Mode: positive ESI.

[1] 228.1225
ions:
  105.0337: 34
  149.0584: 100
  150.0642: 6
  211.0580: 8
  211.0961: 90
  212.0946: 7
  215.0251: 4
[M+NH4]+ of C11H14O4, probably 2-(2-Hydroxyethoxy)ethyl benzoate, O=C(OCCOCCO)c1ccccc1. Class: Benzene and substituted derivatives. Eluted at 3.3 min.
Peaks: m/z 105.0337 C7H5O+ benzoyl | m/z 149.0584 C9H9O2+ (*CCOC(=O)c1ccccc1) | m/z 211.0961 C11H15O4+ loss of NH3
Chance of each structure for C11H14O4 [M+NH4]+: 2-(2-Hydroxyethoxy)ethyl benzoate, O=C(OCCOCCO)c1ccccc1 (0.79) | other (0.21)

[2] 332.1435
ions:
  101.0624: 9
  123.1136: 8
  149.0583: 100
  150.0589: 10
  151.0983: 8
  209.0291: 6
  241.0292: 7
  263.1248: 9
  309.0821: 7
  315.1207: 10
Candidate ion formulas, none certain: C14H26N3O2S2+ (score 0.11, explains 69%). Eluted at 3.4 min.

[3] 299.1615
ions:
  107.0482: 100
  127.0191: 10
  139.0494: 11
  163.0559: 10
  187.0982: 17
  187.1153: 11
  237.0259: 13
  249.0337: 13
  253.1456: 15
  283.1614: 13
Ion formula probably C19H23O3+. This scan alone may not settle the call. Eluted at 3.2 min.
Peaks: m/z 107.0482 C7H7O+ | m/z 163.0559 C13H7+
Chance of each structure for C19H22O3 [M+H]+: 1,7-bis(4-hydroxyphenyl)-(6E)-6-hepten-3-ol, Oc1ccc(C=CCCC(O)CCc2ccc(O)cc2)cc1 (0.12) | Oc1ccc(CCC2CCCC(c3ccc(O)cc3)O2)cc1 (0.08) | other (0.80)

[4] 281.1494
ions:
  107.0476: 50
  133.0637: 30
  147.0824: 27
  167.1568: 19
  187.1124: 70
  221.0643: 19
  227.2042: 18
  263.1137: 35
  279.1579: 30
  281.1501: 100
Ion formula probably C19H21O2+. This scan alone may not settle the call. Some main peaks are unassigned, so the spectrum may be mixed. Eluted at 3.5 min.

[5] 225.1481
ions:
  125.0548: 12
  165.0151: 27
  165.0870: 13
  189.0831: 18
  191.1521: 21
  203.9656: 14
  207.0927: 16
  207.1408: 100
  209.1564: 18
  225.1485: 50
Composition C13H21O3+; not identified further. This scan alone may not settle the call. Eluted at 3.1 min.

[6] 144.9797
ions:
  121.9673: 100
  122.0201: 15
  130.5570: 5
Likely inorganic or metal-containing ion. This scan alone may not settle the call. Eluted at 3.7 min.

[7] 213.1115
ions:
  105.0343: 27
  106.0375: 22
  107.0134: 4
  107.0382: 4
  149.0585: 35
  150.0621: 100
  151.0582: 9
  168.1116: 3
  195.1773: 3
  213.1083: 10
Ion formula probably C11H17O4+. This ion alone may not settle the call. Some main peaks are unassigned, so the spectrum may be mixed. Eluted at 3.2 min.

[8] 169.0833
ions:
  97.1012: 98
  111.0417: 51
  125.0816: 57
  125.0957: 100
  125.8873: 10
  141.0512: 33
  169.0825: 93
Mass differences fit C2H4 to 141.0512. Small ions: 97.1012 C7H13+. Eluted at 3.1 min.

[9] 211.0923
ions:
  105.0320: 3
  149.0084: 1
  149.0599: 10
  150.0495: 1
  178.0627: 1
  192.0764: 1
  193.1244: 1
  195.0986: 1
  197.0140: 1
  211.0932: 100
Ion formula probably C9H16NaO4+. This ion alone may not settle the call. Eluted at 3.1 min.

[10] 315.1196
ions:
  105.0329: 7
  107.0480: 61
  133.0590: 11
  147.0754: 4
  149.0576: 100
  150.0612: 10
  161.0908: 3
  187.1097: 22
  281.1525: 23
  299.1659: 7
Ion formula probably C18H19O5+. This scan alone may not settle the call. Some main peaks are unassigned, so the spectrum may be mixed. Eluted at 3.1 min.

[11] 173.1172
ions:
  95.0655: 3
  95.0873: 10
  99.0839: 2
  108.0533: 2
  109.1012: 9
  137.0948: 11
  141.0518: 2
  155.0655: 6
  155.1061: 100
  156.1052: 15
Ion C9H17O3+, likely [M+H]+ of C9H16O3; structure open. This scan alone may not settle the call. Eluted at 3.7 min.
Peaks: m/z 95.0873 C7H11+ loss of C2H6O3 | m/z 109.1012 C8H13+ loss of CH2O2 + H2O | m/z 137.0948 C9H13O+ loss of 2 H2O | m/z 155.1061 C9H15O2+ loss of H2O
Chance of each structure for C9H16O3 [M+H]+: Hexacyclonate, O=C(O)CC1(CO)CCCCC1 (0.22) | 6-(2-hydroxybutyl)oxan-2-one, CCC(O)CC1CCCC(=O)O1 (0.08) | FA 9:1+1O, O=CCCCCCCCC(=O)O (0.07) | 8-oxo-nonanoic acid, CC(=O)CCCCCCC(=O)O (0.06) | other (0.57)

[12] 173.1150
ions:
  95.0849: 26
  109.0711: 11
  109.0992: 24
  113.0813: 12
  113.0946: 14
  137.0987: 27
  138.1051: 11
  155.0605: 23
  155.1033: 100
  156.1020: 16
Ion formula probably C9H17O3+. This scan alone may not settle the call. Eluted at 3.5 min.

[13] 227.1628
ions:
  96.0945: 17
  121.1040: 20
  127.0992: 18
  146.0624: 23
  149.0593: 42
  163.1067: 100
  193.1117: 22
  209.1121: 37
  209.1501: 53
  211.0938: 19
Ion formula probably C13H23O3+. This scan alone may not settle the call. Eluted at 3.7 min.

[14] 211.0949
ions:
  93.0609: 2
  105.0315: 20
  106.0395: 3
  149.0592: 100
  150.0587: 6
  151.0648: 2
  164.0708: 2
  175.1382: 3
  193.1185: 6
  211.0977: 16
[M+H]+ of C11H14O4, probably 2-(2-Hydroxyethoxy)ethyl benzoate, O=C(OCCOCCO)c1ccccc1. Eluted at 3.5 min.
Peaks: m/z 105.0315 C7H5O+ benzoyl | m/z 149.0592 C9H9O2+ (*CCOC(=O)c1ccccc1) | m/z 211.0977 C11H15O4+ (precursor)
Chance of each structure for C11H14O4 [M+H]+: 2-(2-Hydroxyethoxy)ethyl benzoate, O=C(OCCOCCO)c1ccccc1 (0.73) | other (0.27)

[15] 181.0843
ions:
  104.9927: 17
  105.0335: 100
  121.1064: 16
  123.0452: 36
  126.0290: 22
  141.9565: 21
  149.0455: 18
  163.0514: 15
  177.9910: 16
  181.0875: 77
Composition C10H13O3+; not identified further. This scan alone may not settle the call. Eluted at 3.4 min.

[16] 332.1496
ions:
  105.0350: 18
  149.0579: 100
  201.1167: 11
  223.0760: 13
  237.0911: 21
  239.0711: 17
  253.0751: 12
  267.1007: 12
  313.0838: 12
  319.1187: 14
Ion formula probably C18H22NO5+. Eluted at 3.4 min.
Peaks: m/z 105.0350 C7H5O+ | m/z 149.0579 C9H9O2+ | m/z 223.0760 C15H11O2+ | m/z 237.0911 C16H13O2+ loss of C2H9NO3 | m/z 239.0711 C15H11O3+ loss of C3H11NO2 | m/z 267.1007 C17H15O3+ loss of CH7NO2
Chance of each structure for C18H18O5 [M+NH4]+: Diethylene glycol dibenzoate, O=C(OCCOCCOC(=O)c1ccccc1)c1ccccc1 (0.19) | other (0.81)

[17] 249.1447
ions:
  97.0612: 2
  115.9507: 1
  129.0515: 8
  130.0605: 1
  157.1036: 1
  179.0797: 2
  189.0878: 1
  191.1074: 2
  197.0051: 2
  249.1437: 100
Ion formula probably C13H22NaO3+. This ion alone may not settle the call. Eluted at 3.5 min.
Peaks: m/z 97.0612 C4H10NaO+ | m/z 129.0515 C4H10NaO3+ | m/z 189.0878 C10H14NaO2+ loss of C3H8O | m/z 249.1437 C13H22NaO3+ (precursor)

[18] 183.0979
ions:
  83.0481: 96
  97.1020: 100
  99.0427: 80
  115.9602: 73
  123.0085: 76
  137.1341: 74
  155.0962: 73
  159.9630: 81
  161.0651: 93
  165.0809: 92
Small ions: 97.1020 C7H13+. Eluted at 3.4 min.

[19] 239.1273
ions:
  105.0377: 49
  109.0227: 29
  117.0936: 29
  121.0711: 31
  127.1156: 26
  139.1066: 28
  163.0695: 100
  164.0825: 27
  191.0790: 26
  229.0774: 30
Composition C13H19O4+; not identified further. This scan alone may not settle the call. Some main peaks are unassigned, so the spectrum may be mixed. Eluted at 3.5 min.

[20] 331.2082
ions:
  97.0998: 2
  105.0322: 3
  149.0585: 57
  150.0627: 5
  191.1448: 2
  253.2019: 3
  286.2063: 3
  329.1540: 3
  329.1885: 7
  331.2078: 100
Composition C15H32NaO6+; not identified further. This ion alone may not settle the call. Eluted at 3.3 min.

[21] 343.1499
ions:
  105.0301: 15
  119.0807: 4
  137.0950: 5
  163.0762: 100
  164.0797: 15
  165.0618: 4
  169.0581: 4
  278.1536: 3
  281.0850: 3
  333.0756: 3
Tentatively Di(propylene glycol) dibenzoate, CC(COCC(C)OC(=O)c1ccccc1)OC(=O)c1ccccc1 (C20H22O5, [M+H]+). This scan alone may not settle the call. Eluted at 3.6 min.
Peaks: m/z 137.0950 C9H13O+ | m/z 163.0762 C10H11O2+
Chance of each structure for C20H22O5 [M+H]+: Di(propylene glycol) dibenzoate, CC(COCC(C)OC(=O)c1ccccc1)OC(=O)c1ccccc1 (0.56) | 2-(2-benzoyloxypropoxy)propyl benzoate, CC(COC(=O)c1ccccc1)OCC(C)OC(=O)c1ccccc1 (0.10) | 3-(3-benzoyloxypropoxy)propyl benzoate, O=C(OCCCOCCCOC(=O)c1ccccc1)c1ccccc1 (0.09) | 2-(1-benzoyloxypropan-2-yloxy)propyl benzoate, CC(COC(=O)c1ccccc1)OC(C)COC(=O)c1ccccc1 (0.08) | other (0.17)

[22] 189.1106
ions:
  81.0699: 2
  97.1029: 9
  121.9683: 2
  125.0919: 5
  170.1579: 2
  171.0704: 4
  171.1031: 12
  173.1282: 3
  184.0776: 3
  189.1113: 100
Ion C9H17O4+, likely [M+H]+ of C9H16O4; structure open. Eluted at 3.1 min.

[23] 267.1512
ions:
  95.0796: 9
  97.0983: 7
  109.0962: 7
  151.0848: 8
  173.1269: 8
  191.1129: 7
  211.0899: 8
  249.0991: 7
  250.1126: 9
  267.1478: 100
Mass differences fit C4H8 to 211.0899. Eluted at 3.3 min.

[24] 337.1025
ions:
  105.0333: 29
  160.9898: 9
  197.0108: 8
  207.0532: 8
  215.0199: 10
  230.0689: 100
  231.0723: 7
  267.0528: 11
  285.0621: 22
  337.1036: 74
[M+Na]+ of C18H18O5, probably Diethylene glycol dibenzoate, O=C(OCCOCCOC(=O)c1ccccc1)c1ccccc1. Eluted at 3.2 min.
Peaks: m/z 105.0333 C7H5O+ benzoyl | m/z 337.1036 C18H18NaO5+ (precursor)
Chance of each structure for C18H18O5 [M+Na]+: Diethylene glycol dibenzoate, O=C(OCCOCCOC(=O)c1ccccc1)c1ccccc1 (0.84) | other (0.16)

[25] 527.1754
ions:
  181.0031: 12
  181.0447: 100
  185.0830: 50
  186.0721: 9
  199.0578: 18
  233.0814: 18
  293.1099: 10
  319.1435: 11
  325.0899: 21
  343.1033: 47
Ion formula probably C24H31O13+. This scan alone may not settle the call. Some main peaks are unassigned, so the spectrum may be mixed. Eluted at 3.3 min.

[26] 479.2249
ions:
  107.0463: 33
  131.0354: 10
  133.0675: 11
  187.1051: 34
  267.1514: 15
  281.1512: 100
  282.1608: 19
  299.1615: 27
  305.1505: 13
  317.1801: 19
Tentatively OCC1OC(OC(CCc2ccc(O)cc2)CC(O)CCc2ccc(O)cc2)C(O)C(O)C1O or a related isomer (C25H34O9, [M+H]+). This scan alone may not settle the call. Eluted at 3.2 min.
Peaks: m/z 131.0354 C5H7O4+ | m/z 281.1512 C19H21O2+ | m/z 299.1615 C19H23O3+
Chance of each structure for C25H34O9 [M+H]+: OCC1OC(OC(CCc2ccc(O)cc2)CC(O)CCc2ccc(O)cc2)C(O)C(O)C1O (0.29) | OCC1OC(OC(CCc2ccc(O)cc2)C(O)CCCc2ccc(O)cc2)C(O)C(O)C1O (0.04) | other (0.67)

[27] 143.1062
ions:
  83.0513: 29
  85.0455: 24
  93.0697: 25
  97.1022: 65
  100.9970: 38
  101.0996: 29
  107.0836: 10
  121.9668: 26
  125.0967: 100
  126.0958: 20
Mass differences fit H2O to 125.0967, CH2O2 to 97.1022. Small ions: 97.1022 C7H13+. Eluted at 3.3 min.

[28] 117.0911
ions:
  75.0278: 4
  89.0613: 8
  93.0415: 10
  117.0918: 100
Composition C6H13O2+; not identified further. This scan alone may not settle the call. Eluted at 3.4 min.

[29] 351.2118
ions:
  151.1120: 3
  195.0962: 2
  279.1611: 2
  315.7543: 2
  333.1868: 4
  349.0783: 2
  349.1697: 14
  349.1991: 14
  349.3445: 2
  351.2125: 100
Ion formula probably C18H32NaO5+. This scan alone may not settle the call. Eluted at 3.7 min.

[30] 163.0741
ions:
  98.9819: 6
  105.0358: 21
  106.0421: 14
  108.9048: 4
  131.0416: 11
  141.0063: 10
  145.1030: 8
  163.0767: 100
Composition C10H11O2+; not identified further. This scan alone may not settle the call. Eluted at 3.4 min.

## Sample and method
Source given for the study: environmental samples
Acquired on: maXis
Study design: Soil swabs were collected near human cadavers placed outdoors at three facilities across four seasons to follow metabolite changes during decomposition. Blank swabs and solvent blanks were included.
Run details: method: reverse phase C18, positive ESI, maXis II; treatment: cadaver decomposition; material: soil swab near human cadaver; setting: temperate forest facility
Project: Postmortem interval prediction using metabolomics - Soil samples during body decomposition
